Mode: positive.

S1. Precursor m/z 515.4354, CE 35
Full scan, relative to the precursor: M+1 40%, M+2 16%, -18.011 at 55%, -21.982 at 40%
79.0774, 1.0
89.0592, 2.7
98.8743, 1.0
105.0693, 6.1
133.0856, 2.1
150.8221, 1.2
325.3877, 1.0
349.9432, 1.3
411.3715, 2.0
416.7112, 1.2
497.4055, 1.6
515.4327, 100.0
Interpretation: By mass alone: 105.0693 C8H9+, 89.0592 C4H9O2+. Possible markers: 89.0592 (polyethylene glycol unit). Observed at 2.7 min.

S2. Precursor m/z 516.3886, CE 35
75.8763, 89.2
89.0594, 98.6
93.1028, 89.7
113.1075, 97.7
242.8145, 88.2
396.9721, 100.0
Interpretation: Best ion formula, uncertain: C28H54NO7+. This scan alone may not settle the call. Observed at 2.7 min.

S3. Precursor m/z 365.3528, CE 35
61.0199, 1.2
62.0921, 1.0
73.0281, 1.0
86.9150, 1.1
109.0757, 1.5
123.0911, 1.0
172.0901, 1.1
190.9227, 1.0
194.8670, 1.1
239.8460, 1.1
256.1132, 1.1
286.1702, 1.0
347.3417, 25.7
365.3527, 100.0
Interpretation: Best ion formula, uncertain: C23H45N2O+. This scan alone may not settle the call. Estimated probability 0.69. Observed at 2.8 min.
Annotated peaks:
  m/z 365.3527 C23H45N2O+ precursor
  m/z 347.3417 C23H43N2+
  m/z 109.0757 C6H9N2+

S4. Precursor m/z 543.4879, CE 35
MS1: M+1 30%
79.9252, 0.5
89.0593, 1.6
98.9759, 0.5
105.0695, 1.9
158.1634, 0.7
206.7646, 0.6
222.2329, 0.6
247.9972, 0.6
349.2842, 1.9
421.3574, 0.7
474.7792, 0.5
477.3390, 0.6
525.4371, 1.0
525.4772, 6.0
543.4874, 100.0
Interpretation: Best ion formula, uncertain: C35H63N2O2+. This ion alone may not settle the call. Estimated probability 0.77. Observed at 2.8 min.
Annotated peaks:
  m/z 543.4874 C35H63N2O2+ precursor
  m/z 525.4772 C35H61N2O+
  m/z 349.2842 C21H37N2O2+
  m/z 105.0695 C8H9+

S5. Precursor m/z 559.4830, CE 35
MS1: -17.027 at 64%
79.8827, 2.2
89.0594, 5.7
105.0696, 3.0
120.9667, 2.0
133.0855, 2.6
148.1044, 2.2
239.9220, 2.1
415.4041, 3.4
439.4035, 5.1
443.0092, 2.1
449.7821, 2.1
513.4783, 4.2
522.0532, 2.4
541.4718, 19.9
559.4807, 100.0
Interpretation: Neutral losses: H2O to 541.4718, CH2O2 to 513.4783. By mass alone: 105.0696 C8H9+, 89.0594 C4H9O2+. Possible markers: 89.0594 (polyethylene glycol unit). Observed at 2.8 min.

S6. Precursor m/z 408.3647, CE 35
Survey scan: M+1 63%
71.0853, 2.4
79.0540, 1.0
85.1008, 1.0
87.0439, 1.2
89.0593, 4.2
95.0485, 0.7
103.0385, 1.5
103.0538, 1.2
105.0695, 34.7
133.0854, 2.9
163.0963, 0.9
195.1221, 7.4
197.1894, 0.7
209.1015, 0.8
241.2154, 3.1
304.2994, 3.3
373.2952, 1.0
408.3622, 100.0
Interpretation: By mass alone: 105.0695 C8H9+, 89.0593 C4H9O2+, 71.0853 C5H11+. Observed at 2.8 min.

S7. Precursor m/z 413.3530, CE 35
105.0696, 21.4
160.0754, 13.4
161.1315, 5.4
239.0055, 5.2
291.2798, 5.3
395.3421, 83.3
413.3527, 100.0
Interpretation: Neutral losses: H2O to 395.3421. By mass alone: 161.1315 C12H17+, 105.0696 C8H9+. Observed at 2.8 min.

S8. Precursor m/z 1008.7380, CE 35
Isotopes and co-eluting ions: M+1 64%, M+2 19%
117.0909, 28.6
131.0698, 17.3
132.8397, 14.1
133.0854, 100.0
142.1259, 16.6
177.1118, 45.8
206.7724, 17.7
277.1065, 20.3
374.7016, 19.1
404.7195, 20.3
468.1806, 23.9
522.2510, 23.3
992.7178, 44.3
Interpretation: By mass alone: 131.0698 C6H11O3+, 117.0909 C6H13O2+. Observed at 2.8 min.

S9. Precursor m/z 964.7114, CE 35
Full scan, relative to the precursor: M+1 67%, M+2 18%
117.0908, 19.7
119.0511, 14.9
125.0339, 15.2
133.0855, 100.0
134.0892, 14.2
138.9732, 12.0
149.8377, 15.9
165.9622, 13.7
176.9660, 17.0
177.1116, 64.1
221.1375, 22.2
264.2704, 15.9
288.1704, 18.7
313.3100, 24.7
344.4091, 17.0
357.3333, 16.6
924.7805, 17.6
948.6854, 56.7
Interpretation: Likely formula C48H98O17 ([M+NH4]+, ion C48H102NO17+). This scan alone may not settle the call. Estimated probability 0.78. Observed at 2.8 min.
Annotated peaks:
  m/z 313.3100 C20H41O2+
  m/z 288.1704 C18H24O3+•
  m/z 221.1375 C10H21O5+
  m/z 177.1116 C8H17O4+
  m/z 176.9660 C4HO8+
  m/z 165.9622 C2NO8+
  m/z 117.0908 C6H13O2+
Possible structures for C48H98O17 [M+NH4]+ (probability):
  CCCCCCCCCCCCCCCCOCCOCCOCCOCCOCCOCCOCCOCCOCCOCCOCCOCCOCCOCCOCCOCCO 0.34
  not listed 0.66

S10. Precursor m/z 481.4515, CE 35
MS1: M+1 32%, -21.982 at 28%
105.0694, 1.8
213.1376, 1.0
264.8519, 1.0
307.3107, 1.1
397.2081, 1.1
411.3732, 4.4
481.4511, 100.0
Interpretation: Ion formula C33H57N2+; adduct and structure open. This scan alone may not settle the call. Estimated probability 0.96. Observed at 2.8 min.
Annotated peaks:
  m/z 481.4511 C33H57N2+ precursor
  m/z 411.3732 C28H47N2+
  m/z 307.3107 C20H39N2+
  m/z 213.1376 C14H17N2+
  m/z 105.0694 C8H9+

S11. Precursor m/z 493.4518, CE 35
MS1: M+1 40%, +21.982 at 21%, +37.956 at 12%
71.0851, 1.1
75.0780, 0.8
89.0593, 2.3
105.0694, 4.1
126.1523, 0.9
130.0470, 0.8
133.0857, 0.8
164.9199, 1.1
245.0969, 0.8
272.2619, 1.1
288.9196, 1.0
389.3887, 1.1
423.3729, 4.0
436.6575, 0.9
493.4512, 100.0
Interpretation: By mass alone: 105.0694 C8H9+, 89.0593 C4H9O2+, 71.0851 C5H11+. Possible markers: 89.0593 (polyethylene glycol unit). Observed at 2.8 min.

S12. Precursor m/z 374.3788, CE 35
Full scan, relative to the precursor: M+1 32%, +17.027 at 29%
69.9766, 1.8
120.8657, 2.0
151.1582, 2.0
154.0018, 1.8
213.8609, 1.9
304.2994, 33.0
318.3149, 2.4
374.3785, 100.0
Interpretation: Ion formula C26H48N+; adduct and structure open. Likely class: Pyridines and derivatives. This scan alone may not settle the call. Estimated probability 0.96. Observed at 2.8 min.
Annotated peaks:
  m/z 374.3785 C26H48N+ precursor
  m/z 318.3149 C22H40N+
  m/z 304.2994 C21H38N+
Possible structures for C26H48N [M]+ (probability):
  3,5-dioctyl-1-pentylpyridin-1-ium, CCCCCCCCc1cc(CCCCCCCC)c[n+](CCCCC)c1 0.11
  3,4-dioctyl-1-pentylpyridin-1-ium, CCCCCCCCc1cc[n+](CCCCC)cc1CCCCCCCC 0.04
  4-hexadecyl-1-pentylpyridin-1-ium, CCCCCCCCCCCCCCCCc1cc[n+](CCCCC)cc1 0.03
  not listed 0.82

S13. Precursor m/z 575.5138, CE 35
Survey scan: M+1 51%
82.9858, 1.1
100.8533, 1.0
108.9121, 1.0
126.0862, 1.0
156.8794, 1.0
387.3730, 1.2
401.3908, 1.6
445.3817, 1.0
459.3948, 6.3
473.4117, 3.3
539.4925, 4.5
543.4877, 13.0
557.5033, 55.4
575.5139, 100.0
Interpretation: Best ion formula, uncertain: C36H67N2O3+. Estimated probability 0.67. Observed at 2.8 min.
Annotated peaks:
  m/z 575.5139 C36H67N2O3+ precursor
  m/z 557.5033 C36H65N2O2+
  m/z 543.4877 C35H63N2O2+
  m/z 539.4925 C36H63N2O+
  m/z 459.3948 C29H51N2O2+

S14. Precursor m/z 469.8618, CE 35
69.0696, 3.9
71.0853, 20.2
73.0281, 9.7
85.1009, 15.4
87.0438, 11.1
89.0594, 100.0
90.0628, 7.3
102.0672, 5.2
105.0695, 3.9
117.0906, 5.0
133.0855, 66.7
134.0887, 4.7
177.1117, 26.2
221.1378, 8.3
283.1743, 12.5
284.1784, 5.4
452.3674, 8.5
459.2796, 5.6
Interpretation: By mass alone: 89.0594 C4H9O2+, 87.0438 C4H7O2+, 85.1009 C6H13+, 73.0281 C3H5O2+, 71.0853 C5H11+. Possible markers: 89.0594 (polyethylene glycol unit). The spectrum may be mixed. Observed at 2.8 min.

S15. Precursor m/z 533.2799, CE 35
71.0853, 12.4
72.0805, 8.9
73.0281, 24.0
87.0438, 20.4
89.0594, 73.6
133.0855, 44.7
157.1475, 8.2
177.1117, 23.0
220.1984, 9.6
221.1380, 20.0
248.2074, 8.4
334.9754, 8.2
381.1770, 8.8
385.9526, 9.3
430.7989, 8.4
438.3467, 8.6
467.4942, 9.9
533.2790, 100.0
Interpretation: Likely formula C35H36N2O3 ([M+H]+, ion C35H37N2O3+). Likely class: Benzopyrans. This scan alone may not settle the call. Estimated probability 0.73. Observed at 2.8 min.
Annotated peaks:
  m/z 533.2790 C35H37N2O3+ precursor
  m/z 87.0438 C4H7O2+
  m/z 73.0281 C3H5O2+
  m/z 72.0805 C4H10N+
  m/z 71.0853 C5H11+
Possible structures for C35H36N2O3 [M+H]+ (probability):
  2-Anilino-3-methyl-6-(dibutylamino)fluoran, CCCCN(CCCC)c1ccc2c(c1)Oc1cc(C)c(Nc3ccccc3)cc1C21OC(=O)c2ccccc21 0.22
  CCCCCCN(CC)c1ccc2c(c1)Oc1cc(C)c(Nc3ccccc3)cc1C21OC(=O)c2ccccc21 0.09
  Cc1cc2c(cc1Nc1ccccc1)C1(OC(=O)c3ccccc31)c1ccc(N(CC(C)C)CC(C)C)cc1O2 0.05
  CCCCN(CCCC)c1ccc2c(c1)Oc1cc(Nc3ccccc3)c(C)cc1C21OC(=O)c2ccccc21 0.03
  not listed 0.61

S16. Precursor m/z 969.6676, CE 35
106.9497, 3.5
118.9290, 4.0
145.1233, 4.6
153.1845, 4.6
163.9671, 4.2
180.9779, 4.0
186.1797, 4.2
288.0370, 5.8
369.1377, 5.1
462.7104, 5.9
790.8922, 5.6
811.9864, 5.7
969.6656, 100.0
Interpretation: Ion formula C48H98NaO17+; adduct and structure open. This ion alone may not settle the call. Observed at 2.8 min.

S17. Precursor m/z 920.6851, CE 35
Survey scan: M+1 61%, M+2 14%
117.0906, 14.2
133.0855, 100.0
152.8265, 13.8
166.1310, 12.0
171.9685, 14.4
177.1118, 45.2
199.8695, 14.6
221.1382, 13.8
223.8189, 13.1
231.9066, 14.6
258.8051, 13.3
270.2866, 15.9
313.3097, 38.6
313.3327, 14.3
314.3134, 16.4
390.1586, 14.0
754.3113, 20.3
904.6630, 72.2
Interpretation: Tentatively CCCCCCCCCCCCCCCCOCCOCCOCCOCCOCCOCCOCCOCCOCCOCCOCCOCCOCCOCCOCCO or a related isomer (C46H94O16, [M+NH4]+). This scan alone may not settle the call. Estimated probability 0.50. Observed at 2.9 min.
Annotated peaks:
  m/z 390.1586 C13H28NO12+
  m/z 313.3097 C20H41O2+
  m/z 221.1382 C10H21O5+
  m/z 177.1118 C8H17O4+
  m/z 117.0906 C6H13O2+
Possible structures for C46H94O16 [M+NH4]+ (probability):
  CCCCCCCCCCCCCCCCOCCOCCOCCOCCOCCOCCOCCOCCOCCOCCOCCOCCOCCOCCOCCO 0.30
  not listed 0.70

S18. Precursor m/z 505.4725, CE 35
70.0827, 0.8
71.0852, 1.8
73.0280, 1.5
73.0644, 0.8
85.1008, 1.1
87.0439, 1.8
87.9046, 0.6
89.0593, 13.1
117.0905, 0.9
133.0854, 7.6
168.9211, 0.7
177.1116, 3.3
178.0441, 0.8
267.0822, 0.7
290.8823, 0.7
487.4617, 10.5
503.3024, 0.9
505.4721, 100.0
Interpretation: Neutral losses: H2O to 487.4617. By mass alone: 117.0905 C6H13O2+, 89.0593 C4H9O2+, 87.0439 C4H7O2+, 85.1008 C6H13+, 73.0644 C4H9O+, 73.0280 C3H5O2+, 71.0852 C5H11+. Possible markers: 89.0593 (polyethylene glycol unit). The spectrum may be mixed. Observed at 2.9 min.

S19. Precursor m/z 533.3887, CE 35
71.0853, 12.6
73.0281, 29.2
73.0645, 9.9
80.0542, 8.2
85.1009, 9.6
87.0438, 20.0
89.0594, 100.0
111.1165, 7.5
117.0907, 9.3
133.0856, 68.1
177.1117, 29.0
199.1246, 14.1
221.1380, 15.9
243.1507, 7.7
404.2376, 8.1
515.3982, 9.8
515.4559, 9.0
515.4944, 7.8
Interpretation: By mass alone: 117.0907 C6H13O2+, 111.1165 C8H15+, 89.0594 C4H9O2+, 87.0438 C4H7O2+, 85.1009 C6H13+, 73.0645 C4H9O+, 73.0281 C3H5O2+, 71.0853 C5H11+. Possible markers: 89.0594 (polyethylene glycol unit). Formula candidates: C26H53N4O7+ (74% of fragment height). Observed at 2.9 min.

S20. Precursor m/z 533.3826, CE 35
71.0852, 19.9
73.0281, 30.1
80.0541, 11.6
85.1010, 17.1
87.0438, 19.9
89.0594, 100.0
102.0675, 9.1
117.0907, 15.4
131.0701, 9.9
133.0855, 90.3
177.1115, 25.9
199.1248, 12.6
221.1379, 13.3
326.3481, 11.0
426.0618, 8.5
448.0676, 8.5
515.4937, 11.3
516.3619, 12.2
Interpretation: By mass alone: 131.0701 C6H11O3+, 117.0907 C6H13O2+, 89.0594 C4H9O2+, 87.0438 C4H7O2+, 85.1010 C6H13+, 73.0281 C3H5O2+, 71.0852 C5H11+. Possible markers: 89.0594 (polyethylene glycol unit). Observed at 2.9 min.

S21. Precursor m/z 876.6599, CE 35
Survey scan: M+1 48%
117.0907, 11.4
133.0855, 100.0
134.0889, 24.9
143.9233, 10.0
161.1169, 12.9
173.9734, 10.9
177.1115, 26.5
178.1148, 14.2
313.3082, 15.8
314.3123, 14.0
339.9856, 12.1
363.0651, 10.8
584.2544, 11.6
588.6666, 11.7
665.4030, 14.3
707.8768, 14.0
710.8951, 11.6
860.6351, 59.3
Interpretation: Ion formula C44H94NO15+; adduct and structure open. This scan alone may not settle the call. Observed at 2.9 min.

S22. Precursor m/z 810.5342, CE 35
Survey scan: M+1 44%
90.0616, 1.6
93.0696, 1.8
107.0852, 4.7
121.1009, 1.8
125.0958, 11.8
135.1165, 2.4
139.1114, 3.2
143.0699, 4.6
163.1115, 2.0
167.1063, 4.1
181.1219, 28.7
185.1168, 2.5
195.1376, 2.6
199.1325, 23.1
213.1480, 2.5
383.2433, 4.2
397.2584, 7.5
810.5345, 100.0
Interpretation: Tentatively CCC1CC2CCC(O2)C(C)C(=O)OC(C(C)C)CC2CCC(O2)C(C)C(=O)OC(CC)CC2CCC(O2)C(C)C(=O)OC(C)CC2CCC(O2)C(C)C(=O)O1 or a related isomer (C44H72O12, [M+NH4]+). Estimated probability 0.52. Observed at 2.9 min.
Annotated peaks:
  m/z 810.5345 C44H76NO12+ precursor
  m/z 397.2584 C22H37O6+
  m/z 383.2433 C24H33NO3+•
  m/z 213.1480 C12H21O3+
  m/z 199.1325 C11H19O3+
  m/z 195.1376 C12H19O2+
  m/z 185.1168 C10H17O3+
  m/z 181.1219 C11H17O2+
  m/z 167.1063 C10H15O2+
  m/z 163.1115 C11H15O+
  m/z 143.0699 C7H11O3+
  m/z 139.1114 C9H15O+
  m/z 135.1165 C10H15+
  m/z 125.0958 C8H13O+
  m/z 121.1009 C9H13+
  m/z 107.0852 C8H11+
  m/z 93.0696 C7H9+
Possible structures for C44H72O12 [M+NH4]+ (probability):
  Tetranactin, CCC1CC2CCC(O2)C(C)C(=O)OC(CC)CC2CCC(O2)C(C)C(=O)OC(CC)CC2CCC(O2)C(C)C(=O)OC(CC)CC2CCC(O2)C(C)C(=O)O1 0.30
  CCC1CC2CCC(O2)C(C)C(=O)OC(C(C)C)CC2CCC(O2)C(C)C(=O)OC(CC)CC2CCC(O2)C(C)C(=O)OC(C)CC2CCC(O2)C(C)C(=O)O1 0.15
  CCC1CC2CCC(O2)C(C)C(=O)OC(C)CC2CCC(O2)C(C)C(=O)OC(C(C)C)CC2CCC(O2)C(C)C(=O)OC(CC)CC2CCC(O2)C(C)C(=O)O1 0.10
  not listed 0.45

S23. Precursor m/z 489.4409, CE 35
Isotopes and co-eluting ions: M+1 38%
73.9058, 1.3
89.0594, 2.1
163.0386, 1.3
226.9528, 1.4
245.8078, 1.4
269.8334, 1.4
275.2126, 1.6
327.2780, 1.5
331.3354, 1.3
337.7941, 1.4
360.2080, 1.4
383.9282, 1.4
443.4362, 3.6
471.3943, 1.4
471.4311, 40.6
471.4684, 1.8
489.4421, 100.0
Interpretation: Best ion formula, uncertain: C31H57N2O2+. This scan alone may not settle the call. Estimated probability 0.69. Observed at 2.9 min.
Annotated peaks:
  m/z 489.4421 C31H57N2O2+ precursor
  m/z 471.4311 C31H55N2O+
  m/z 443.4362 C30H55N2+

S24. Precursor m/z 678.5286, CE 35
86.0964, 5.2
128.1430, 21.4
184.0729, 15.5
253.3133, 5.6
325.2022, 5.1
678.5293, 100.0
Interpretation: By mass alone: 128.1430 C8H18N+, 86.0964 C5H12N+. Observed at 2.9 min.

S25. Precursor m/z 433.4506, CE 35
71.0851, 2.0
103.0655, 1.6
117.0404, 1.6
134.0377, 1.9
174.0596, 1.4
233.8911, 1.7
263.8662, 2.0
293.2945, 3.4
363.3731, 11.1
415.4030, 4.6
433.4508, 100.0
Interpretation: Likely formula C29H57N2 ([M]+, ion C29H57N2+). Estimated probability 0.72. Observed at 3.0 min.
Annotated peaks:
  m/z 433.4508 C29H57N2+ precursor
  m/z 363.3731 C24H47N2+
  m/z 293.2945 C19H37N2+
  m/z 71.0851 C5H11+
Possible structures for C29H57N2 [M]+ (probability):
  1-decyl-3-pentyl-2-undecylimidazol-3-ium, CCCCCCCCCCCc1n(CCCCCCCCCC)cc[n+]1CCCCC 0.22
  1-heptyl-3-pentyl-2-tetradecylimidazol-3-ium, CCCCCCCCCCCCCCc1n(CCCCCCC)cc[n+]1CCCCC 0.05
  1-hexyl-2-pentadecyl-3-pentylimidazol-3-ium, CCCCCCCCCCCCCCCc1n(CCCCCC)cc[n+]1CCCCC 0.03
  not listed 0.70

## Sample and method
Species: Homo sapiens
MS platform: Obitrap ID-X Tribrid
Sample metadata: material: tibial bone; method: reversed-phase C18, positive ESI, lipidomics; time: 219 days post-mortem; decomposition stage: Skeletonised; clinical group: deceased body donor
Study: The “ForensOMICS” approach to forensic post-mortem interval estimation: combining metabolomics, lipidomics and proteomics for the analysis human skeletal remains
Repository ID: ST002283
